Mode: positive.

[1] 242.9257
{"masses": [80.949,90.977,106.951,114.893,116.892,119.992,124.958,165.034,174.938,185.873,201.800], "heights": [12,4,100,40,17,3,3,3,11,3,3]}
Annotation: Likely inorganic or metal-containing ion. Retention 46 s.

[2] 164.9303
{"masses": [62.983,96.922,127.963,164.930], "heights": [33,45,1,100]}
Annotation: Likely inorganic or metal-containing ion. Retention 46 s.

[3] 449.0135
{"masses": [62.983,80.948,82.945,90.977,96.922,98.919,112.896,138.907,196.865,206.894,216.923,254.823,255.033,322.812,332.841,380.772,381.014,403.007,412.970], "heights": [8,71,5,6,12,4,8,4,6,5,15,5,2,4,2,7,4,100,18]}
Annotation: Likely inorganic or metal-containing ion. Retention 47 s.

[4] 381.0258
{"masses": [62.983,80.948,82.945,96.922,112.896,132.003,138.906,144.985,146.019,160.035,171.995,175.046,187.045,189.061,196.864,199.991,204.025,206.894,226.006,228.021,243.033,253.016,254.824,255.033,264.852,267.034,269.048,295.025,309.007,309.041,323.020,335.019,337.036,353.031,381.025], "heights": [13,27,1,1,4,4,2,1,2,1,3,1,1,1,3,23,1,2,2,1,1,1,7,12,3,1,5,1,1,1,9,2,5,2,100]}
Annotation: Fragment formulas: 226.006 C10H6ClFNO2+, 132.003 C2H5ClF2NO+. Ion formula probably C14H10ClF4N2O4+. Retention 47 s.

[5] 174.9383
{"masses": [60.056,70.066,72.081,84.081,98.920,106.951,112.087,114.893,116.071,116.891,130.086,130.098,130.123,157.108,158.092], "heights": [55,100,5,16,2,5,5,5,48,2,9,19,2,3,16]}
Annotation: No annotation. Retention 47 s.

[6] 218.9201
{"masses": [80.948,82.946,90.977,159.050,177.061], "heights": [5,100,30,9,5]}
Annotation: Ion formula probably C3HCl2F3NaO2+. Retention 47 s.
Candidates for C3HCl2F3O2 [M+Na]+, with the chance of each: dichloromethyl 2,2,2-trifluoroacetate, O=C(OC(Cl)Cl)C(F)(F)F 0.36; other 0.64

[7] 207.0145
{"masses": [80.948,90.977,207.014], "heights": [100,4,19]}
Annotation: Ion formula probably C5H9KN2NaO3+. This ion alone may not settle the call. Some main peaks are unassigned, so the spectrum may be mixed. Retention 49 s.

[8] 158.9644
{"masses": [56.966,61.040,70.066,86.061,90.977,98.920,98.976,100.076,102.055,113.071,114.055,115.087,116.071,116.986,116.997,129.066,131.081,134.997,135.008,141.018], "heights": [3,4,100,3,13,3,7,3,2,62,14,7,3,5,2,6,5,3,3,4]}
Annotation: No confident match or formula. Retention 50 s.

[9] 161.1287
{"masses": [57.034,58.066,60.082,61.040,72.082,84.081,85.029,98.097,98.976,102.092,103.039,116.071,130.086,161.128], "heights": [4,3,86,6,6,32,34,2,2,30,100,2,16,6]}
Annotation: Neutral losses: CH5N to 130.086. Ion formula probably C7H17N2O2+. Retention 50 s.

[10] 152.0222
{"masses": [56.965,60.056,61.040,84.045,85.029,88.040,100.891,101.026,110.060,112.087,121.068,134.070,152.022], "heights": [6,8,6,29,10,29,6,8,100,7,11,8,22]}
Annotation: Ion formula probably C4H7KN3O+. This ion alone may not settle the call. Retention 52 s.

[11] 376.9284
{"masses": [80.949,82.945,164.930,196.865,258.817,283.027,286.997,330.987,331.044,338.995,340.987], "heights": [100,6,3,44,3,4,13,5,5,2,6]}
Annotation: Likely inorganic or metal-containing ion. Retention 52 s.

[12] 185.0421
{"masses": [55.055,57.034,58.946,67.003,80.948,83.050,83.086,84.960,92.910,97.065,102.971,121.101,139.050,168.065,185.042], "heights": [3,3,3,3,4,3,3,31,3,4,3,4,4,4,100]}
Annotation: The ion is C6H10NaO5+. A better scan would help confirm this. Retention 52 s.

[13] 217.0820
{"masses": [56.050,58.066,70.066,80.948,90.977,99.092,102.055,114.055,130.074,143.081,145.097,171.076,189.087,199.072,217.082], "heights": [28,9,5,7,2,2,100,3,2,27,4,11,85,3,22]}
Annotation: Neutral losses: CO to 189.087, CH2O2 to 171.076, C2H2O3 to 143.081. Fragment formulas: 189.087 C7H13N2O4+, 102.055 C4H8NO2+. Likely formula C8H12N2O5 ([M+H]+, ion C8H13N2O5+). Likely class: Carboxylic acids and derivatives. Retention 53 s.
Candidates, with the chance of each: 2-[4-(carboxymethyl)-3-oxopiperazin-1-yl]acetic acid, O=C(O)CN1CCN(CC(=O)O)C(=O)C1 as [M+H]+ 0.29; Ethylenediaminetriacetic acid, O=C(O)CNCCN(CC(=O)O)CC(=O)O as [M+H-H2O]+ 0.18; other 0.53

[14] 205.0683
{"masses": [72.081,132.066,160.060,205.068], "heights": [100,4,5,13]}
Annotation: Ion formula probably C6H14NaO6+. This ion alone may not settle the call. Some main peaks are unassigned, so the spectrum may be mixed. Retention 54 s.

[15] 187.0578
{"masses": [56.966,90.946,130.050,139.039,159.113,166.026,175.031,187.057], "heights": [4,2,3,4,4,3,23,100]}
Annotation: Ion formula probably C6H12NaO5+. This ion alone may not settle the call. Retention 54 s.

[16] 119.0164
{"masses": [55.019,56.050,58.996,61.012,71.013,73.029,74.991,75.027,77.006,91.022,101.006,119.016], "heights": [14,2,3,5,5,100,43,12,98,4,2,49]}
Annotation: Neutral losses: C2H2O to 77.006, CO2 to 75.027. Ranked ion formulas (unconfirmed): C4H7O2S+, score 0.64. If C4H7O2S+: main product ions: 77.006 C2H5OS+, 74.991 C2H3OS+, 73.029 C3H5O2+. Retention 57 s.

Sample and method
Sample origin: Homo sapiens
Study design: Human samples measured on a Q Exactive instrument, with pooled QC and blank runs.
Method: Q Exactive
Data set: data grenoble-08-06-2020-blabla
